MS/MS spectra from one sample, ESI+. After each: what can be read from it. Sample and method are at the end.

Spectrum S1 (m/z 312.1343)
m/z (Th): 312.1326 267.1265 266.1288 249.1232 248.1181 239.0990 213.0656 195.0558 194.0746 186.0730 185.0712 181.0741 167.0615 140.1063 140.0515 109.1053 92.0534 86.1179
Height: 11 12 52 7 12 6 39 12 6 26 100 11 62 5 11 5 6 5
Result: Tentatively CC(C)C(NC(=O)c1cc2c(cn1)[nH]c1ccccc12)C(=O)O (C17H17N3O3, [M+H]+). tR 6.7 min.
Candidates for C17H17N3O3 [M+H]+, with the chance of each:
- CC(C)C(NC(=O)c1cc2c(cn1)[nH]c1ccccc12)C(=O)O: 55%
- CC(C)C(NC(=O)c1nccc2c1[nH]c1ccccc12)C(=O)O (in silico): 5%
- other: 40%
Fragment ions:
- 140.0515 C10H6N+ (loss of C7H12N2O3)
- 167.0615 C11H7N2+ (loss of C6H11NO3)
- 185.0712 C11H9N2O+ (loss of C6H9NO2)
- 195.0558 C12H7N2O+ (loss of C5H11NO2)
- 213.0656 C12H9N2O2+ (loss of C5H9NO)
- 248.1181 C16H14N3+ (loss of CH2O2 + H2O)
- 266.1288 C16H16N3O+ (loss of CH2O2)
- 312.1326 C17H18N3O3+ precursor

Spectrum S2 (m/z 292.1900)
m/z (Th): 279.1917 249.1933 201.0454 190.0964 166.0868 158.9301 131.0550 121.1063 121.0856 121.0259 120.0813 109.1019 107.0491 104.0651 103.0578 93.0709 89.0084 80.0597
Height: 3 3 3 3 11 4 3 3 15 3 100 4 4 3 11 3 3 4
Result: [M+H]+ of C17H25NO3; a weak lead is Phe-C8:0, CCCCCCCC(=O)NC(Cc1ccccc1)C(=O)O or something close to it. This scan alone may not settle the call. tR 6.8 min.
Candidates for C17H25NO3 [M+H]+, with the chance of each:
- Phe-C8:0, CCCCCCCC(=O)NC(Cc1ccccc1)C(=O)O: 32%
- 2-(5,5-dimethylhexanoylamino)-3-phenylpropanoic acid, CC(C)(C)CCCC(=O)NC(Cc1ccccc1)C(=O)O: 4%
- other: 64%
Fragment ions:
- 120.0813 C8H10N+ (loss of C9H16O3)
- 166.0868 C9H12NO2+ (loss of C8H14O)

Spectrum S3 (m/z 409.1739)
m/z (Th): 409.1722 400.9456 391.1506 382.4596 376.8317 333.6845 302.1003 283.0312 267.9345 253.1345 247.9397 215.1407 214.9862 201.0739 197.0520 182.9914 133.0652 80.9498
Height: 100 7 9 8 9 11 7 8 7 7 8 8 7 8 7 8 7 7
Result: Tentative composition C21H26N2NaO5+. Another ion of the same compound would help confirm this. tR 7.0 min.

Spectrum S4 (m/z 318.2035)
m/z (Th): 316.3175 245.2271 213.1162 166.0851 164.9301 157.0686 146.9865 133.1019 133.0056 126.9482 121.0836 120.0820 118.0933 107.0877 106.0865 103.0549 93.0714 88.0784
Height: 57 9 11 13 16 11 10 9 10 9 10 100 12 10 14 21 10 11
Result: Tentative composition C19H28NO3+. Class: Carboxylic acids and derivatives. tR 7.2 min.
Fragment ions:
- 93.0714 C7H9+
- 103.0549 C8H7+
- 106.0865 C4H12NO2+
- 107.0877 C8H11+
- 120.0820 C8H10N+ (loss of C11H18O3)
- 133.1019 C10H13+ (loss of C9H15NO3)
- 166.0851 C9H12NO2+ (loss of C10H16O)

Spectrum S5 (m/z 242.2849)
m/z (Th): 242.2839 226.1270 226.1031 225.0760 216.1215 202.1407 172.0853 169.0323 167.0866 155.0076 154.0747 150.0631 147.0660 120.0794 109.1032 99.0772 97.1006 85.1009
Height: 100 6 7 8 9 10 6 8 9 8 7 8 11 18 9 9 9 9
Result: Tentative composition C16H36N+. This scan alone may not settle the call. tR 7.5 min.

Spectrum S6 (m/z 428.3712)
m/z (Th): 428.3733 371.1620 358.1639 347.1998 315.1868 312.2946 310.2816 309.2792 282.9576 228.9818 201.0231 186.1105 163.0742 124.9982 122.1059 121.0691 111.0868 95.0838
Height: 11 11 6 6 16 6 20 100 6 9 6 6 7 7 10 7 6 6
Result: Tentative composition C25H50NO4+. tR 7.7 min.
Fragment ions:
- 163.0742 C10H11O2+
- 309.2792 C20H37O2+ (loss of C5H13NO2)
- 428.3733 C25H50NO4+ precursor

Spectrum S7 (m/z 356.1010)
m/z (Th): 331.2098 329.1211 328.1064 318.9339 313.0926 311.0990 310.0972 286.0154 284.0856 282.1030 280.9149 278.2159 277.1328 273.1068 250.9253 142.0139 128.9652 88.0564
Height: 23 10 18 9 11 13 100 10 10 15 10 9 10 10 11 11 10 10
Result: Losses from the precursor: CO to 328.1064, CH2O2 to 310.0972, C2H2O3 to 282.1030. Small ions: 142.0139 C5H4NO4+. tR 7.0 min.

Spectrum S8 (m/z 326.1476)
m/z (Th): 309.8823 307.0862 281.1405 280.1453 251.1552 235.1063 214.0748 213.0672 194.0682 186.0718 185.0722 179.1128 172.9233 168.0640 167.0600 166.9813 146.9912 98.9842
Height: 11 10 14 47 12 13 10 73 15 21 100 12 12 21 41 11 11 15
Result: Tentative composition C18H20N3O3+. tR 7.1 min.
Fragment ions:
- 167.0600 C11H7N2+ (loss of C7H13NO3)
- 185.0722 C11H9N2O+ (loss of C7H11NO2)
- 213.0672 C12H9N2O2+ (loss of C6H11NO)
- 235.1063 C12H15N2O3+ (loss of C6H5N)
- 251.1552 C17H19N2+ (loss of CHNO3)
- 280.1453 C17H18N3O+ (loss of CH2O2)

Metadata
Mass spectrometer: maxis
Preparation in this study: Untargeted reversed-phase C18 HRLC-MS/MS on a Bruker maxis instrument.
Run type: medium control
Medium: CA-MHB
Title: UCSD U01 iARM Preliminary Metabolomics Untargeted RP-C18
